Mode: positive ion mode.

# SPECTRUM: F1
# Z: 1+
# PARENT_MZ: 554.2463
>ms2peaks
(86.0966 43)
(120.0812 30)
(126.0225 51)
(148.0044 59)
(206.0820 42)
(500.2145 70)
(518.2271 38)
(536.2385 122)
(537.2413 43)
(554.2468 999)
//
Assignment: Losses from the precursor: 2 H2O to 518.2271, 3 H2O to 500.2145. By mass alone: 120.0812 C8H10N+, 86.0966 C5H12N+. Commonly read as 120.0812 (phenylalanine immonium), 86.0966 (leucine or isoleucine immonium), though other structures fit. No formula scored well. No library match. It comes off at 210 s.

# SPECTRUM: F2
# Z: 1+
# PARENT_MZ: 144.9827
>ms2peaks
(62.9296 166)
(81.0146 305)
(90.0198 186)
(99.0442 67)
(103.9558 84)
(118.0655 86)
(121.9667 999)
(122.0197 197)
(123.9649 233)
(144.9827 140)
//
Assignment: Likely inorganic or metal-containing ion. A better scan would help confirm this. It comes off at 189 s.

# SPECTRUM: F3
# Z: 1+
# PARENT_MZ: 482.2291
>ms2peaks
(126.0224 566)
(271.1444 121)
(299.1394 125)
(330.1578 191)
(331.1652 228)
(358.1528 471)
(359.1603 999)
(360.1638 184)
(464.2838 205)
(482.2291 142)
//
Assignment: No formula scored well. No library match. It comes off at 206 s.

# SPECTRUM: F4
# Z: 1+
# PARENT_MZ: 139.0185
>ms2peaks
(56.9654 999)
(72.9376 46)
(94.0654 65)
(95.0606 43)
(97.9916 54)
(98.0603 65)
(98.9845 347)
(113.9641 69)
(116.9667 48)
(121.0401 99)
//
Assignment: Likely inorganic or metal-containing ion. A better scan would help confirm this. It comes off at 188 s.

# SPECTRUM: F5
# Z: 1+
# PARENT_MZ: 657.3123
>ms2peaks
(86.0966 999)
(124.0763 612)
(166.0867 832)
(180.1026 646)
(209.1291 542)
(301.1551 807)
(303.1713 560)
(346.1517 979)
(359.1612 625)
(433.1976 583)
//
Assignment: By mass alone: 124.0763 C7H10NO+, 86.0966 C5H12N+. Commonly read as 86.0966 (leucine or isoleucine immonium), though other structures fit. No formula scored well. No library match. It comes off at 199 s.

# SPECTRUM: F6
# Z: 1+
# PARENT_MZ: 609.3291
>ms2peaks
(124.0761 113) C7H10NO+
(180.1023 999) C10H14NO2+
(181.1057 96)
(303.1707 371) C17H23N2O3+
(304.1740 73)
//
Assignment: Best ion formula, uncertain: C33H45N4O7+. Class: Tetrapyrroles and derivatives. It comes off at 210 s.

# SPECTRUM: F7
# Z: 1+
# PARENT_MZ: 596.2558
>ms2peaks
(126.0225 616) C2H8NO3S+
(209.1332 218) C16H17+
(227.1435 204) C16H19O+
(319.2426 253) C24H31+
(337.2532 454) C24H33O+
(344.1716 635)
(345.1761 999) C13H29O10+
(346.1795 768)
(462.2681 597)
(463.2716 218)
//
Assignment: [M+H]+ of C26H45NO10S2; a weak lead is 3-Sulfocholyltaurine, CC(CCC(=O)NCCS(=O)(=O)O)C1CCC2C3C(O)CC4CC(OS(=O)(=O)O)CCC4(C)C3CC(O)C12C or something close to it. Class: Steroids and steroid derivatives. It comes off at 191 s.
Ranked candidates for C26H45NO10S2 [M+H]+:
  3-Sulfocholyltaurine, CC(CCC(=O)NCCS(=O)(=O)O)C1CCC2C3C(O)CC4CC(OS(=O)(=O)O)CCC4(C)C3CC(O)C12C 14%
  CC(CCC(=O)NCCS(=O)(=O)O)C1CCC2C3C(OS(=O)(=O)O)CC4CC(O)CCC4(C)C3CC(O)C12C 6%
  CC(CCC(=O)NCCS(=O)(=O)O)C1CCC2C3C(OS(=O)(=O)O)C(O)C4CC(O)CCC4(C)C3CCC12C 3%
  none of these 77%

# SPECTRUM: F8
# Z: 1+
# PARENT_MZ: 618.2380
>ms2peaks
(70.0656 78) C4H8N+
(86.0967 90) C5H12N+
(120.0813 55) C8H10N+
(148.0045 999) C2H7NNaO3S+
(395.2566 263)
(396.2599 63)
(484.2503 137) C25H40O7S+•
(502.2607 130) C25H42O8S+•
(520.2730 189) C26H43NNaO6S+ (loss of H2O4S)
(521.2760 67)
//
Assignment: C26H45NNaO10S2+; most likely C26H45NO10S2 as [M+Na]+. No structure assigned. Class: Steroids and steroid derivatives. A better scan would help confirm this. It comes off at 193 s.
Ranked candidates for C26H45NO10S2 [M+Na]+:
  3-Sulfocholyltaurine, CC(CCC(=O)NCCS(=O)(=O)O)C1CCC2C3C(O)CC4CC(OS(=O)(=O)O)CCC4(C)C3CC(O)C12C 11%
  CC(CCC(=O)NCCS(=O)(=O)O)C1CCC2C3C(OS(=O)(=O)O)CC4CC(O)CCC4(C)C3CC(O)C12C 7%
  CC(CCC(=O)NCCS(=O)(=O)O)C1CCC2C3C(OS(=O)(=O)O)C(O)C4CC(O)CCC4(C)C3CCC12C 6%
  none of these 76%

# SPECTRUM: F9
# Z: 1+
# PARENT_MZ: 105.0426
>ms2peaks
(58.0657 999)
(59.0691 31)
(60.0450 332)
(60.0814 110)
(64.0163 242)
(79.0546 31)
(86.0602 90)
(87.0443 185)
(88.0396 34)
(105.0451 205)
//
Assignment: Ion formula C4H6N2Na+; adduct and structure open. This ion alone may not settle the call. Some main peaks are unassigned, so the spectrum may be mixed. It comes off at 190 s.

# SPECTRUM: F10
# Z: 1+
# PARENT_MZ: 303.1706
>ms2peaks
(124.0762 228) C7H10NO+ (loss of C10H13NO2)
(138.0919 36)
(180.1024 999) C10H14NO2+ (loss of C7H9NO)
(181.1058 119)
(303.1721 40) C17H23N2O3+ (precursor)
//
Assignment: Best ion formula, uncertain: C17H23N2O3+. It comes off at 210 s.

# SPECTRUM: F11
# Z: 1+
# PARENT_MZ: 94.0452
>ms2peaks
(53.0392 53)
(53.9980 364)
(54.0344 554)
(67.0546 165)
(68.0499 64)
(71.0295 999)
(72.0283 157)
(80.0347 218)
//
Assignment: No formula scored well. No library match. It comes off at 205 s.

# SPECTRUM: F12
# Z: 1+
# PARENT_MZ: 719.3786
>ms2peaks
(70.0655 30)
(86.0966 39)
(301.1548 31)
(353.1727 536) C20H26NaO4+
(354.1762 126)
(371.1833 999) C20H28NaO5+
(372.1867 230)
(394.1999 38)
//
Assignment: Best ion formula, uncertain: C40H56NaO10+. Class: Prenol lipids. It comes off at 202 s.

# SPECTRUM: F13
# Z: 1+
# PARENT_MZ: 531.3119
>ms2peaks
(126.0225 999) C2H8NO3S+
(208.0645 242) C7H14NO4S+
(317.2268 202)
(335.2374 591)
(336.2408 168)
(460.2524 307) C26H38NO4S+ (loss of H9NO3)
(462.2682 394)
(478.2629 466) C26H40NO5S+ (loss of 2 H2O + NH3)
(479.2658 165)
(480.2794 232)
//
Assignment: Best ion formula, uncertain: C26H47N2O7S+. This spectrum alone may not be enough to confirm it. It comes off at 205 s.
Ranked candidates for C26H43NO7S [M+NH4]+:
  CC(CCC(=O)NCCS(=O)(=O)O)C1CCC2C3C(=O)C(O)C4CC(O)CCC4(C)C3CCC12C (in silico) 9%
  7-oxo-taurodeoxycholate, CC(CCC(=O)NCCS(=O)(=O)O)C1CCC2C3C(=O)CC4CC(O)CCC4(C)C3CC(O)C12C 9%
  none of these 82%

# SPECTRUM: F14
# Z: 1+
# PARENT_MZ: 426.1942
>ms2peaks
(97.1014 77) C7H13+
(126.0225 163) C2H8NO3S+
(149.0966 116) C10H13O+
(165.0915 999) C10H13O2+
(166.0948 105)
(177.0917 89) C11H13O2+
(203.1076 207) C13H15O2+
(283.1699 142) C19H23O2+ (loss of C2H9NO4S)
(301.1803 219) C19H25O3+ (loss of C2H7NO3S)
(426.1958 100) C21H32NO6S+ (precursor)
//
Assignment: C21H32NO6S+; most likely C21H31NO6S as [M+H]+. No structure assigned. It comes off at 197 s.

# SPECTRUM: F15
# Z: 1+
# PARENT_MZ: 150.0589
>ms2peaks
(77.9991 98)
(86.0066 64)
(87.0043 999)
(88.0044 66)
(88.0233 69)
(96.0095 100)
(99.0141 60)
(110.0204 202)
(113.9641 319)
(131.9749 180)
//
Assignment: Ion formula C5H12NO2S+; adduct and structure open. Some main peaks are unassigned, so the spectrum may be mixed. It comes off at 195 s.

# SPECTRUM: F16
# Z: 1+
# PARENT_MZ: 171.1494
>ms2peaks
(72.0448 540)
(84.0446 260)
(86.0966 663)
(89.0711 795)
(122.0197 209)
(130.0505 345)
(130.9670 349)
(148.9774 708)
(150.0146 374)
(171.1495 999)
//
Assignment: Ion formula C9H19N2O+; adduct and structure open. A better scan would help confirm this. It comes off at 213 s.

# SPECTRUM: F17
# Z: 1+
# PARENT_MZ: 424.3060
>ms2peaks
(107.0858 126) C8H11+
(165.0914 150) C10H13O2+
(213.1644 138) C16H21+
(325.2533 179) C23H33O+ (loss of CH9NO4)
(335.2375 184) C24H31O+ (loss of H11NO4)
(353.2480 796) C24H33O2+ (loss of H9NO3)
(354.2513 228)
(371.2586 999) C24H35O3+ (loss of 2 H2O + NH3)
(372.2620 265)
(389.2693 390) C24H37O4+ (loss of H2O + NH3)
//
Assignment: [M+NH4]+ of C24H38O5; probably 3-alpha-7-beta-12-keto, CC(CCC(=O)O)C1CCC2C3C(O)CC4CC(O)CCC4(C)C3CC(=O)C12C or a near isomer. It comes off at 212 s.
Ranked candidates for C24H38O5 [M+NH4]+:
  3-alpha-7-beta-12-keto, CC(CCC(=O)O)C1CCC2C3C(O)CC4CC(O)CCC4(C)C3CC(=O)C12C 47%
  CC(CCC(=O)O)C1CCC2C3C(=O)C(O)C4CC(O)CCC4(C)C3CCC12C 5%
  3alpha,12beta-Dihydroxy-11-oxo-5beta-cholan-24-oic Acid, CC(CCC(=O)O)C1CCC2C3CCC4CC(O)CCC4(C)C3C(=O)C(O)C12C 4%
  CC(CCC(=O)O)C1CCC2C3OC(=O)CC4CC(O)CCC4(C)C3CCC12C 3%
  CC(CCC(=O)O)C1CC(=O)C2C3CCC4CC(O)CCC4(C)C3CC(O)C12C 3%
  none of these 38%

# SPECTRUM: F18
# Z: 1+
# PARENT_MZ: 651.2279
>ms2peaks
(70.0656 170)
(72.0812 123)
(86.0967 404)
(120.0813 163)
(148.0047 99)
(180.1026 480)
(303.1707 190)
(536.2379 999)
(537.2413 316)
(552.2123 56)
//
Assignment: By mass alone: 120.0813 C8H10N+, 86.0967 C5H12N+, 72.0812 C4H10N+, 70.0656 C4H8N+. Commonly read as 120.0813 (phenylalanine immonium), 86.0967 (leucine or isoleucine immonium), 70.0656 (proline immonium), though other structures fit. No formula scored well. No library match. It comes off at 194 s.

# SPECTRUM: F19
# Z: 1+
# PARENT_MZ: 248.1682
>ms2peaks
(61.0111 248) C2H5S+ (loss of C10H21NO2)
(69.0703 299) C5H9+ (loss of C7H17NO2S)
(84.9599 275)
(120.0812 176) C8H10N+ (loss of C4H16O2S)
(135.1174 626) C10H15+ (loss of C2H11NO2S)
(143.9973 206)
(153.1277 806) C10H17O+ (loss of C2H9NOS)
(204.1389 879)
(231.1416 999) C12H23O2S+ (loss of NH3)
(232.1335 280)
//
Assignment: Ion formula C12H26NO2S+; adduct and structure open. A better scan would help confirm this. It comes off at 211 s.

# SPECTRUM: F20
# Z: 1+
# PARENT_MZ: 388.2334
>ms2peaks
(81.0702 232) C6H9+
(86.0966 332)
(107.0859 429) C8H11+
(126.0224 240)
(167.1071 999) C10H15O2+
(289.1804 217) C18H25O3+ (loss of CH9NO4)
(307.1910 587) C18H27O4+ (loss of CH7NO3)
(335.1861 442) C19H27O5+ (loss of 2 H2O + NH3)
(353.2472 355)
(371.2592 226)
//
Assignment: Best ion formula, uncertain: C19H34NO7+. It comes off at 191 s.

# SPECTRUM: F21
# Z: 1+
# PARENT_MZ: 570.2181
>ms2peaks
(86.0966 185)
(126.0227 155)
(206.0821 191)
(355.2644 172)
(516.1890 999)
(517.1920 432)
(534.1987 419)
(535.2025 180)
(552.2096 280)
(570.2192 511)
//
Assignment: Losses from the precursor: H2O to 552.2096, 2 H2O to 534.1987. By mass alone: 86.0966 C5H12N+. Commonly read as 86.0966 (leucine or isoleucine immonium), though other structures fit. No formula scored well. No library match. It comes off at 209 s.

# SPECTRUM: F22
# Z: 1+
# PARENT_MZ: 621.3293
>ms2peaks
(299.1396 200) C17H19N2O3+
(343.1658 157) C19H23N2O4+
(346.1920 85) C22H24N3O+
(348.2078 97) C22H26N3O+
(373.1765 999) C20H25N2O5+
(374.1800 216)
(464.2188 246) C26H30N3O5+ (loss of C8H15NO2)
(465.2255 220) C26H31N3O5+•
(466.2338 252) C26H32N3O5+ (loss of C8H13NO2)
(589.3032 92) C33H41N4O6+ (loss of CH4O)
//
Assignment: Best ion formula, uncertain: C34H45N4O7+. It comes off at 192 s.

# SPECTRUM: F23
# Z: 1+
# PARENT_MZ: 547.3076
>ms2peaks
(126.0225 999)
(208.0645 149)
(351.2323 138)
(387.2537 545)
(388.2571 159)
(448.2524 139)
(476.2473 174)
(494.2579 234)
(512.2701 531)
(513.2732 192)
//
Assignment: Losses from the precursor: H2O + NH3 to 512.2701. No formula scored well. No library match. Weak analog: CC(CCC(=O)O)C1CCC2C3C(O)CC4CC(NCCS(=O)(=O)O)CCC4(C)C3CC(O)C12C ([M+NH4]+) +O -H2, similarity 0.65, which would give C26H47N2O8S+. It comes off at 198 s.

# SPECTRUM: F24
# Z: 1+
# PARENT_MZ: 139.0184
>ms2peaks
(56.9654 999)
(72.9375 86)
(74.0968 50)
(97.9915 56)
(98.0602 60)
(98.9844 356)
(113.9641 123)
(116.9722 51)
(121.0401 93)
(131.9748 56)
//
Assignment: No formula scored well. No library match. It comes off at 214 s.

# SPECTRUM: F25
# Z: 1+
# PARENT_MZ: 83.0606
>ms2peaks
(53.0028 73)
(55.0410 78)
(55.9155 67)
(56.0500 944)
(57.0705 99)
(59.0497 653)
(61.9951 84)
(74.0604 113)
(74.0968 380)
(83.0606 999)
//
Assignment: Tentatively Fomepizole, Cc1cn[nH]c1 (C4H6N2, [M+H]+). It comes off at 206 s.

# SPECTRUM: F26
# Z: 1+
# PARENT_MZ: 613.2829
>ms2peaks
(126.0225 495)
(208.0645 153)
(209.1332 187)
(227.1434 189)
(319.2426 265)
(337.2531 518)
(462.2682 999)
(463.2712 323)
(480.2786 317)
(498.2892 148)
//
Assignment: Ion formula C26H49N2O10S2+; adduct and structure open. It comes off at 193 s.

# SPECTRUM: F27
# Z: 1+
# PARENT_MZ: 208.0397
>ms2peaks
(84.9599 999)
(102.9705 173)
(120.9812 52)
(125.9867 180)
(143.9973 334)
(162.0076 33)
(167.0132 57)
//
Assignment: Reads as calcium adduct ion (CaC7H10N3O2+). It comes off at 212 s.

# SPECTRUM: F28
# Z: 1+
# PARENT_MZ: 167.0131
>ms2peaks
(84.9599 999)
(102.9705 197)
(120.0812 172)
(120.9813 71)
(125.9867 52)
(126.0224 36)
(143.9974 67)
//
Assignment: Reads as calcium adduct ion (CaC5H7N2O2+). It comes off at 207 s.

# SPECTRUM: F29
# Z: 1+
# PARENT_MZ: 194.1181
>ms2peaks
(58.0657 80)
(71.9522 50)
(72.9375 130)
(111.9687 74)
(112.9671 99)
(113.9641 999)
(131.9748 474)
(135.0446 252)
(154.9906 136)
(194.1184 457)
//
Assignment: Best ion formula, uncertain: C11H16NO2+. A better scan would help confirm this. Some main peaks are unassigned, so the spectrum may be mixed. It comes off at 214 s.

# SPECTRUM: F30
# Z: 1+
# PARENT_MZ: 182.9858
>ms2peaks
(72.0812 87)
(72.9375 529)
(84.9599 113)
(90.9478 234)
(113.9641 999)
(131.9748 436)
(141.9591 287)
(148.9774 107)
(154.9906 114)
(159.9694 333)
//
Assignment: Likely inorganic or metal-containing ion. It comes off at 207 s.

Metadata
Organism: Mus musculus
Mass spectrometer: Q-Exactive
Sample: material: feces
Project: assorted dataset
Accession: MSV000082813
